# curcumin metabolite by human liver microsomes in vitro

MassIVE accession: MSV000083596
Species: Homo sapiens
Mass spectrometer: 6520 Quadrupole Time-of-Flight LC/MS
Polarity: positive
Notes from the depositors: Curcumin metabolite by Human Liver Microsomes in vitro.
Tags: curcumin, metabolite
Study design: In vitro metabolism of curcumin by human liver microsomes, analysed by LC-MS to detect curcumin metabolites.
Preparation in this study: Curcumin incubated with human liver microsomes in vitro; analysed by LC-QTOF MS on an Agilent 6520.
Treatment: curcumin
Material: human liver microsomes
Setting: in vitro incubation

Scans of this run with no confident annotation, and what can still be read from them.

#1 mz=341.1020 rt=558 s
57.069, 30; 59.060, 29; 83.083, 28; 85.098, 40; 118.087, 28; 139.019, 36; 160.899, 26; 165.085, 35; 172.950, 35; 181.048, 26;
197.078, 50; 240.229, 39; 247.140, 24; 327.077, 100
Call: Fragments with one fitting formula: 59.060 C2H7N2+, 57.069 C4H9+.

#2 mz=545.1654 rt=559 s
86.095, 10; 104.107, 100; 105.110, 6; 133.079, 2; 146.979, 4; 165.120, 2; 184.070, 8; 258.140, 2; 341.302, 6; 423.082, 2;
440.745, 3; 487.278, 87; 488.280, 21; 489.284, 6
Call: Fragments with one fitting formula: 104.107 C5H14NO+, 86.095 C5H12N+. Often a marker: 104.107 (choline); isomers are possible.

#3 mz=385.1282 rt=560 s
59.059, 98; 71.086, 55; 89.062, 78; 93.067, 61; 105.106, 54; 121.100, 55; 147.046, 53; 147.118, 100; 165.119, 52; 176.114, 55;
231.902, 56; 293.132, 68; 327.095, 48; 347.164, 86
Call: Ion formula probably C21H21O7+. Some main peaks are unassigned, so the spectrum may be mixed.

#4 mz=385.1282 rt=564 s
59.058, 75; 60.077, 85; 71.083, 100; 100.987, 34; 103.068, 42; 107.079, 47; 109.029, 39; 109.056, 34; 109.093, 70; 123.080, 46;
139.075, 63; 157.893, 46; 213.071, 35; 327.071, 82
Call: Fragments with one fitting formula: 109.029 C6H5O2+.

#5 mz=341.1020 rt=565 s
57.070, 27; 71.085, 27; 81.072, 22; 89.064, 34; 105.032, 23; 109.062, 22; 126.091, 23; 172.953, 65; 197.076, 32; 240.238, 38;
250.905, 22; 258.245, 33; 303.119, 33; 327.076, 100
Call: Fragments with one fitting formula: 71.085 C5H11+, 57.070 C4H9+.

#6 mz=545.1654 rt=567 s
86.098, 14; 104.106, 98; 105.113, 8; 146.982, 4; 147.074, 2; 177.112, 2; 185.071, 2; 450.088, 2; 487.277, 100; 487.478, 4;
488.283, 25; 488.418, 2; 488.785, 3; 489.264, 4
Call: Fragments with one fitting formula: 105.113 C3H13N4+, 104.106 C5H14NO+. Often a marker: 104.106 (choline); isomers are possible.

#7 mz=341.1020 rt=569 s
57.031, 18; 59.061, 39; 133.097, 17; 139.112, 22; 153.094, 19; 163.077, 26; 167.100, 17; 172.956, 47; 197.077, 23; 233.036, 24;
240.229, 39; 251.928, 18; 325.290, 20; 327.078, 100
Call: Fragments with one fitting formula: 139.112 C9H15O+, 59.061 C2H7N2+.

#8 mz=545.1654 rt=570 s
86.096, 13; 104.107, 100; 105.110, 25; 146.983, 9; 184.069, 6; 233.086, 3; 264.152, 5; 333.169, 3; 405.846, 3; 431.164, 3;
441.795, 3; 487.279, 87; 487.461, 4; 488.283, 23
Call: Fragments with one fitting formula: 104.107 C5H14NO+, 86.096 C5H12N+. Often a marker: 104.107 (choline); isomers are possible.

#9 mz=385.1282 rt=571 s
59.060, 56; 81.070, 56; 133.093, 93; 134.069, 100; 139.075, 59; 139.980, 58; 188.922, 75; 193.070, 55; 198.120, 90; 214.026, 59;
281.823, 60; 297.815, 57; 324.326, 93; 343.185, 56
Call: Ion formula probably C21H21O7+. Some main peaks are unassigned, so the spectrum may be mixed.

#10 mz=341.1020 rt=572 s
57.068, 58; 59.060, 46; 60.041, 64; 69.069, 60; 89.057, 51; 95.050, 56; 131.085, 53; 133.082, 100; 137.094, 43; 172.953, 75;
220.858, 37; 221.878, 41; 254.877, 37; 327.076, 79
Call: Fragments with one fitting formula: 131.085 C10H11+, 95.050 C6H7O+, 69.069 C5H9+, 59.060 C2H7N2+.

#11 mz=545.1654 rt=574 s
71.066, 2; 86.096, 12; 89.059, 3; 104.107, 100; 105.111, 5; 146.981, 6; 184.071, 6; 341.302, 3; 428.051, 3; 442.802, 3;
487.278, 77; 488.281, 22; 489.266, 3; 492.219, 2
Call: Fragments with one fitting formula: 104.107 C5H14NO+, 86.096 C5H12N+. Often a marker: 104.107 (choline); isomers are possible.

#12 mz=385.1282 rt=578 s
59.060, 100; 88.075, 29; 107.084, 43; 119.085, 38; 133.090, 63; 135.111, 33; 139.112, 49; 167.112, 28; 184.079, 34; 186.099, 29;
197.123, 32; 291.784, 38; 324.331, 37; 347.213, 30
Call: Fragments with one fitting formula: 139.112 C9H15O+, 119.085 C9H11+, 88.075 C4H10NO+, 59.060 C2H7N2+.

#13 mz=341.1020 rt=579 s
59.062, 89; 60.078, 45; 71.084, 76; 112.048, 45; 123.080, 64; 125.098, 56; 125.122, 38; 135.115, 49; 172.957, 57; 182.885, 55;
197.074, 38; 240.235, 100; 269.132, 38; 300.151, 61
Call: Fragments with one fitting formula: 123.080 C8H11O+.

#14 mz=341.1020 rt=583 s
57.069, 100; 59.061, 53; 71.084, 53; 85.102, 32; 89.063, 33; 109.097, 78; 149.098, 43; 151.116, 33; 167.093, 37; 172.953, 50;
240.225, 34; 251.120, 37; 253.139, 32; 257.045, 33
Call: Fragments with one fitting formula: 85.102 C6H13+, 71.084 C5H11+, 57.069 C4H9+.

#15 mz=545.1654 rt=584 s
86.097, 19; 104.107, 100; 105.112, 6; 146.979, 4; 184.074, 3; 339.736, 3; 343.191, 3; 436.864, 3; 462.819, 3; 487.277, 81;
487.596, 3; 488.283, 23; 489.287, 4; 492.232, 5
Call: Fragments with one fitting formula: 104.107 C5H14NO+, 86.097 C5H12N+. Often a marker: 104.107 (choline); isomers are possible.

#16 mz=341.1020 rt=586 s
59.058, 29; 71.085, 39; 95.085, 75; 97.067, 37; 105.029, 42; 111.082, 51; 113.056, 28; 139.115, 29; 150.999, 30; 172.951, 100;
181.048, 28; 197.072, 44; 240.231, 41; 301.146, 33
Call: Fragments with one fitting formula: 95.085 C7H11+, 71.085 C5H11+.

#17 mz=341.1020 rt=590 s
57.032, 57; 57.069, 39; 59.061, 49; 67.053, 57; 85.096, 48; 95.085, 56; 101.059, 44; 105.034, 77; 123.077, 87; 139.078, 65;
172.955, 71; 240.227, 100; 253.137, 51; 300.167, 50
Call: Fragments with one fitting formula: 95.085 C7H11+, 59.061 C2H7N2+, 57.069 C4H9+.

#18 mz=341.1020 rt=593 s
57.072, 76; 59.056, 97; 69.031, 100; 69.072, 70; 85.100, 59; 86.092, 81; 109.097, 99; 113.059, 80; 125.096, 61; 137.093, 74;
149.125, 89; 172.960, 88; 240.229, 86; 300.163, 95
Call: Ion formula probably C19H17O6+. This spectrum alone may not be enough to confirm it. Some main peaks are unassigned, so the spectrum may be mixed.

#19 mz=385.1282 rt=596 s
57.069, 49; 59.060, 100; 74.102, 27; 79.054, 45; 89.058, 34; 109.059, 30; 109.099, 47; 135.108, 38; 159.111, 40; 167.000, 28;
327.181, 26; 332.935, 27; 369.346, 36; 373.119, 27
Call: Fragments with one fitting formula: 79.054 C6H7+, 59.060 C2H7N2+, 57.069 C4H9+.

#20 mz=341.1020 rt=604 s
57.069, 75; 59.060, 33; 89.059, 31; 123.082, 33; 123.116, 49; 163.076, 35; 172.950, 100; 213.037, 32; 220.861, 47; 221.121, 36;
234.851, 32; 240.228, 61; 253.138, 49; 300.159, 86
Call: Fragments with one fitting formula: 123.116 C9H15+, 89.059 C4H9O2+, 59.060 C2H7N2+, 57.069 C4H9+. Often a marker: 89.059 (polyethylene glycol unit); isomers are possible.

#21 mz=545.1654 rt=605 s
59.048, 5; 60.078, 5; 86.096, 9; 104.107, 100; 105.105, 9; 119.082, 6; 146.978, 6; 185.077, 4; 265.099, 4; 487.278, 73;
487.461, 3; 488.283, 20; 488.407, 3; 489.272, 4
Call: Fragments with one fitting formula: 104.107 C5H14NO+, 86.096 C5H12N+. Often a marker: 104.107 (choline); isomers are possible.

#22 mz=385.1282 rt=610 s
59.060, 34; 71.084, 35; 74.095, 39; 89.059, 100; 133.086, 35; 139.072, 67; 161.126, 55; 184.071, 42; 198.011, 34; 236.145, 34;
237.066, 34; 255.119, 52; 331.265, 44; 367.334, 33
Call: Fragments with one fitting formula: 133.086 C6H13O3+, 89.059 C4H9O2+, 71.084 C5H11+, 59.060 C2H7N2+. Often a marker: 133.086 (polyethylene glycol unit), 89.059 (polyethylene glycol unit); isomers are possible.

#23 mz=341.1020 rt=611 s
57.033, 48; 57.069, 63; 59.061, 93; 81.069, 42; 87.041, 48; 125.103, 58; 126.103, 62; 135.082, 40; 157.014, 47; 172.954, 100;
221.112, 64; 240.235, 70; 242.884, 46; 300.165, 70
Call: Fragments with one fitting formula: 57.069 C4H9+, 57.033 C3H5O+.

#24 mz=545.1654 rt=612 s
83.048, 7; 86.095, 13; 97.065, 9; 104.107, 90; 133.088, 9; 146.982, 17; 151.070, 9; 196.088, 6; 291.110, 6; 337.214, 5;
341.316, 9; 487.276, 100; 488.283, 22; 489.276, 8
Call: Fragments with one fitting formula: 104.107 C5H14NO+, 97.065 C6H9O+. Often a marker: 104.107 (choline); isomers are possible.

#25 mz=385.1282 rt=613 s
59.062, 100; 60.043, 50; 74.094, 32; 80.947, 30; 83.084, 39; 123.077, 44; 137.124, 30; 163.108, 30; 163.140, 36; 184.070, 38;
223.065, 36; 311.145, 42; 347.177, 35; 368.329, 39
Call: Fragments with one fitting formula: 83.084 C6H11+.

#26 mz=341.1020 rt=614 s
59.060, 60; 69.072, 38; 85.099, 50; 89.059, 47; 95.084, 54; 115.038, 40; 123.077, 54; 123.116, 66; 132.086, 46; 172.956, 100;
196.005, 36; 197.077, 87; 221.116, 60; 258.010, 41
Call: Fragments with one fitting formula: 115.038 C5H7O3+, 89.059 C4H9O2+, 59.060 C2H7N2+. Often a marker: 89.059 (polyethylene glycol unit); isomers are possible.

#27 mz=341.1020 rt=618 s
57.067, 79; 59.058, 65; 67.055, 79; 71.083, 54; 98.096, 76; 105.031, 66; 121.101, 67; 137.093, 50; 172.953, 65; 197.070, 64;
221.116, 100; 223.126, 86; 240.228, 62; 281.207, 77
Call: Ion formula probably C19H17O6+. Some main peaks are unassigned, so the spectrum may be mixed.

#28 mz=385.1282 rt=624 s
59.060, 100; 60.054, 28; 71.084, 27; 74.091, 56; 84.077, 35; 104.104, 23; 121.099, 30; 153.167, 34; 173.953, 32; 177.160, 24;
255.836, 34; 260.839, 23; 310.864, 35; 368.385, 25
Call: Fragments with one fitting formula: 59.060 C2H7N2+.

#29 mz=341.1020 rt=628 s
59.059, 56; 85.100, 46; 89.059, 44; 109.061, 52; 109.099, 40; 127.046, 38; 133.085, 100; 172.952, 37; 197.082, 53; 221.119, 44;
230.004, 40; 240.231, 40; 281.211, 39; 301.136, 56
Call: Fragments with one fitting formula: 89.059 C4H9O2+, 85.100 C6H13+, 59.059 C2H7N2+. Often a marker: 89.059 (polyethylene glycol unit); isomers are possible.
